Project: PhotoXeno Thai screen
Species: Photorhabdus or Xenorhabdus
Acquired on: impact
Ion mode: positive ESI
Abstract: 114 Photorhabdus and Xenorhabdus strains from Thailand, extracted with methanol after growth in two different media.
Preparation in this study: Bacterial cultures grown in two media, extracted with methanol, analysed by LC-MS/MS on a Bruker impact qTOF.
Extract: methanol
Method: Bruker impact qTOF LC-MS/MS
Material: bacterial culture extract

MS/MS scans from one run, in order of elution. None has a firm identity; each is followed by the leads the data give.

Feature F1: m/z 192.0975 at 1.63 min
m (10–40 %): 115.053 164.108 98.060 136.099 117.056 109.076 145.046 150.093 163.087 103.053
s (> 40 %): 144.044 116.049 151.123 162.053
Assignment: Not annotated.

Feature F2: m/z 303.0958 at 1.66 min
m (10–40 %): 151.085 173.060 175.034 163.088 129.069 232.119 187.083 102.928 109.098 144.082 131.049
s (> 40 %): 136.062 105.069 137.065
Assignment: No confident match or formula.

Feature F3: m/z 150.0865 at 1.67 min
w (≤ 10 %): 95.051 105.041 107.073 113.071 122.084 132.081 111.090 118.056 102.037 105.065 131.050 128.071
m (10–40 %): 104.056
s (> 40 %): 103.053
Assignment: No annotation.

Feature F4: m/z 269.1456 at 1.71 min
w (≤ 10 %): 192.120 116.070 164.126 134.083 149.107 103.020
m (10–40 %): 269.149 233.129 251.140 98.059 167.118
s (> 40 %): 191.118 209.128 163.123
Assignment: By mass alone: 116.070 C5H10NO2+. Ranked ion formulas (unconfirmed): C13H21N2O4+ 0.10.

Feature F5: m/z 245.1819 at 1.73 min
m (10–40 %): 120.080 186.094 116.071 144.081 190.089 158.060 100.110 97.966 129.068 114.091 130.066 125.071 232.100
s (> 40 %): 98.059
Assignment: By mass alone: 100.110 C6H14N+.

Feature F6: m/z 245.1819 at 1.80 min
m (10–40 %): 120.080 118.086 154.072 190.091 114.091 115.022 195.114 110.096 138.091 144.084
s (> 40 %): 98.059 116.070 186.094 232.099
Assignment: No confident match or formula.

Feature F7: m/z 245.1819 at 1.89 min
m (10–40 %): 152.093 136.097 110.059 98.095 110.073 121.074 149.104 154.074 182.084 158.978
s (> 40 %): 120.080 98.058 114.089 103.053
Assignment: By mass alone: 98.095 C6H12N+. Ranked ion formulas (unconfirmed): C12H25N2O3+ 0.09.

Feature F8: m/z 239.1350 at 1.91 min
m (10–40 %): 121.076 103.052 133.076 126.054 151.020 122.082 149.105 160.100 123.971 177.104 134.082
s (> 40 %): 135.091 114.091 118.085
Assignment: By mass alone: 118.085 C5H12NO2+. Ranked ion formulas (unconfirmed): C12H19N2O3+ 0.10.

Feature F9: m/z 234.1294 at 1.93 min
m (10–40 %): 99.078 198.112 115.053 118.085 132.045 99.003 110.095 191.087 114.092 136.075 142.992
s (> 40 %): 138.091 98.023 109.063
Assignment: Ranked ion formulas (unconfirmed): C10H20NO5+ 0.13.

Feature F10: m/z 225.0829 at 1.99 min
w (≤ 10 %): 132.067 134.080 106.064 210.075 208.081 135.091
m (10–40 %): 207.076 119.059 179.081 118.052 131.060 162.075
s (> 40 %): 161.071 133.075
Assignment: Ranked ion formulas (unconfirmed): C10H13N2O4+ 0.47.

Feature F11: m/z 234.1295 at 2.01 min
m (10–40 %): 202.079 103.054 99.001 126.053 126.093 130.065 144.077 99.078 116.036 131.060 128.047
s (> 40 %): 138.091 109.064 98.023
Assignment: Ranked ion formulas (unconfirmed): C10H20NO5+ 0.16.

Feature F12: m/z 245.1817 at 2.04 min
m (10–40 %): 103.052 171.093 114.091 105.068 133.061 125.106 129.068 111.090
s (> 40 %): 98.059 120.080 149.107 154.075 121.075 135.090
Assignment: Ranked ion formulas (unconfirmed): C12H25N2O3+ 0.14.

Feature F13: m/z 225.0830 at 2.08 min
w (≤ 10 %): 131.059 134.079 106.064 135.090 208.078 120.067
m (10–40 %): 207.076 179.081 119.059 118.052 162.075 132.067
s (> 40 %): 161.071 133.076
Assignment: Ranked ion formulas (unconfirmed): C10H13N2O4+ 0.73. Top candidate: [M+H]+ of C10H12N2O4. If C10H13N2O4+: fragment formulas: 207.076 C10H11N2O3+, 179.081 C9H11N2O2+, 161.071 C9H9N2O+, 135.090 C8H11N2+, 133.076 C8H9N2+, 131.059 C8H7N2+, 119.059 C7H7N2+, 106.064 C7H8N+.

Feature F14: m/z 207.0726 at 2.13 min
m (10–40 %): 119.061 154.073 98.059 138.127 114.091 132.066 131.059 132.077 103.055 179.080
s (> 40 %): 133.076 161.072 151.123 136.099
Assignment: Best ion formula, uncertain: C10H11N2O3+. This scan alone may not settle the call. (p = 0.54).
Peak formulas, by exact mass: 179.080 = C9H11N2O2+; 161.072 = C9H9N2O+; 133.076 = C8H9N2+; 131.059 = C8H7N2+; 119.061 = C7H7N2+; 103.055 = C8H7+; 98.059 = C5H8NO+

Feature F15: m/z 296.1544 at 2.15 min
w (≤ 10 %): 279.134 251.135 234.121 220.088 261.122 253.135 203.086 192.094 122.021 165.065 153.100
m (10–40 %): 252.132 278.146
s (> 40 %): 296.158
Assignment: Mass differences fit H2O to 278.146, CH3NO to 251.135.

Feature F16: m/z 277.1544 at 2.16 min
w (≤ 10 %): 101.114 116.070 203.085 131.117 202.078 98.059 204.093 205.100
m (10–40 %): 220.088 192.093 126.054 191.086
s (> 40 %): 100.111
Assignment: Likely calcium adduct ion: CaC11H27NO4+. (p = 0.54)

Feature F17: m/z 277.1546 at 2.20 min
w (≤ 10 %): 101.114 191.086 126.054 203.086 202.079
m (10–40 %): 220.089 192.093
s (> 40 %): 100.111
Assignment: Likely calcium adduct ion: CaC11H27NO4+. (p = 0.54)

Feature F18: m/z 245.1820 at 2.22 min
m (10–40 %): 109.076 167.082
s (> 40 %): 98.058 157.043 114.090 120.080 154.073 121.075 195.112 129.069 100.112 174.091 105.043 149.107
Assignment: Unassigned.

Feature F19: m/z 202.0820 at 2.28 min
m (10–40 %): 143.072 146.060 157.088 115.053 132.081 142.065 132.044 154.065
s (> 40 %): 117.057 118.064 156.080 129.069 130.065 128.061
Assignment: Ion C12H12NO2+, likely [M+H]+ of C12H11NO2; structure open. (p = 0.80).
Peak formulas, by exact mass: 156.080 = C11H10N+; 154.065 = C11H8N+; 146.060 = C9H8NO+; 142.065 = C10H8N+; 132.081 = C9H10N+; 132.044 = C8H6NO+; 130.065 = C9H8N+; 129.069 = C10H9+; 118.064 = C8H8N+; 115.053 = C9H7+

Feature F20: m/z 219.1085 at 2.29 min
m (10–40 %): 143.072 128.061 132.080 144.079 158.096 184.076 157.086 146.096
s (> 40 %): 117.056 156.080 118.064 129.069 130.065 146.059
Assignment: Ion C12H15N2O2+, likely [M+H]+ of C12H14N2O2; structure open. (p = 0.72).
Peak formulas, by exact mass: 184.076 = C12H10NO+; 158.096 = C11H12N+; 156.080 = C11H10N+; 146.096 = C10H12N+; 146.059 = C9H8NO+; 144.079 = C10H10N+; 132.080 = C9H10N+; 130.065 = C9H8N+; 129.069 = C10H9+; 118.064 = C8H8N+

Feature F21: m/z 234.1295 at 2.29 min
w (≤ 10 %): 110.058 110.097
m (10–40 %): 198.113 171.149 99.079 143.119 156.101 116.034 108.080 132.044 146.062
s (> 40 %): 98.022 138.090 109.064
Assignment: By mass alone: 110.097 C7H12N+. Ranked ion formulas (unconfirmed): C10H20NO5+ 0.14.

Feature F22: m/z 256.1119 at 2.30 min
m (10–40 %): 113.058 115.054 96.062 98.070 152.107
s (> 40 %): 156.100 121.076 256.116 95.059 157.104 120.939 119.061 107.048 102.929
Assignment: Unknown.

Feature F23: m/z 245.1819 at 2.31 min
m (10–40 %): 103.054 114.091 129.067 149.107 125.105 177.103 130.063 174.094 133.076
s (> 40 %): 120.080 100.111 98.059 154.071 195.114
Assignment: By mass alone: 100.111 C6H14N+. Ranked ion formulas (unconfirmed): C12H25N2O3+ 0.11.

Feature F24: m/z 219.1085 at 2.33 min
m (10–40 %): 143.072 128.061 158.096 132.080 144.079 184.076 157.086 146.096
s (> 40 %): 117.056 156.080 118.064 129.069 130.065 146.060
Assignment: Ion C12H15N2O2+, likely [M+H]+ of C12H14N2O2; structure open. (p = 0.72).
Peak formulas, by exact mass: 184.076 = C12H10NO+; 158.096 = C11H12N+; 156.080 = C11H10N+; 146.096 = C10H12N+; 146.060 = C9H8NO+; 144.079 = C10H10N+; 132.080 = C9H10N+; 130.065 = C9H8N+; 129.069 = C10H9+; 118.064 = C8H8N+

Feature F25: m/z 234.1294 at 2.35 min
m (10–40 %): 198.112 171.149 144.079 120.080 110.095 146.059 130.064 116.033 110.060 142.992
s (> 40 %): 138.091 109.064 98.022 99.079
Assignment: Ranked ion formulas (unconfirmed): C10H20NO5+ 0.24.

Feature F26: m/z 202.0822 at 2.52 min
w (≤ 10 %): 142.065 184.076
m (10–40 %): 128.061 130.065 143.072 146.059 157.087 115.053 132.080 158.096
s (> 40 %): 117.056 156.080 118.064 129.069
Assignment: Ion C12H12NO2+, likely [M+H]+ of C12H11NO2; structure open. (p = 0.80).
Peak formulas, by exact mass: 184.076 = C12H10NO+; 158.096 = C11H12N+; 156.080 = C11H10N+; 146.059 = C9H8NO+; 142.065 = C10H8N+; 132.080 = C9H10N+; 130.065 = C9H8N+; 129.069 = C10H9+; 118.064 = C8H8N+; 115.053 = C9H7+

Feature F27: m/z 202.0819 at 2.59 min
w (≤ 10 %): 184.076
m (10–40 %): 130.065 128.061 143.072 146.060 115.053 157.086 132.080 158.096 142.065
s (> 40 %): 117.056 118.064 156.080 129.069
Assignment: Ion C12H12NO2+, likely [M+H]+ of C12H11NO2; structure open. (p = 0.80).
Peak formulas, by exact mass: 184.076 = C12H10NO+; 158.096 = C11H12N+; 156.080 = C11H10N+; 146.060 = C9H8NO+; 142.065 = C10H8N+; 132.080 = C9H10N+; 130.065 = C9H8N+; 129.069 = C10H9+; 118.064 = C8H8N+; 115.053 = C9H7+

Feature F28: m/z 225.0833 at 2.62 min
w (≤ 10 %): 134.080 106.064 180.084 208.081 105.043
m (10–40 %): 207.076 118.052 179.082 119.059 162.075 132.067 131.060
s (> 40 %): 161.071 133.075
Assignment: Ranked ion formulas (unconfirmed): C10H13N2O4+ 0.74. Top candidate: [M+H]+ of C10H12N2O4. If C10H13N2O4+: fragment formulas: 207.076 C10H11N2O3+, 179.082 C9H11N2O2+, 161.071 C9H9N2O+, 133.075 C8H9N2+, 131.060 C8H7N2+, 119.059 C7H7N2+.

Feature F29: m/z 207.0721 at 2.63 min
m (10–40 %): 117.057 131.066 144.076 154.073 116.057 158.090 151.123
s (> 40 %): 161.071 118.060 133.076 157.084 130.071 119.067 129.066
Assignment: Not annotated.
